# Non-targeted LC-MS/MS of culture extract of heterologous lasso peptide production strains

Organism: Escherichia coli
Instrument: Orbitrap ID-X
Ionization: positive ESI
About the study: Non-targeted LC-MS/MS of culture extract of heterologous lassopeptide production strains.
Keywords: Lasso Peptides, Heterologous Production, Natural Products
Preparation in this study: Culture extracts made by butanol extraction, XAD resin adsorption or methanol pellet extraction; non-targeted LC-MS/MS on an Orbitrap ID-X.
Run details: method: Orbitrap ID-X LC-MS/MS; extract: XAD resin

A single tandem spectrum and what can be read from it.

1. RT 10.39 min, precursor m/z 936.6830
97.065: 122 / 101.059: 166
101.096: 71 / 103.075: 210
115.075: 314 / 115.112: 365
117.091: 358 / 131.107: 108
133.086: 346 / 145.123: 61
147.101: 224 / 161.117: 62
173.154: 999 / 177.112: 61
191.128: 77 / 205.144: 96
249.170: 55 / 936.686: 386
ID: By mass alone: 173.154 C10H21O2+, 161.117 C8H17O3+, 147.101 C7H15O3+, 145.123 C8H17O2+, 131.107 C7H15O2+, 117.091 C6H13O2+, 115.112 C7H15O+, 115.075 C6H11O2+, 101.096 C6H13O+, 97.065 C6H9O+. Formula: undetermined. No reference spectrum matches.
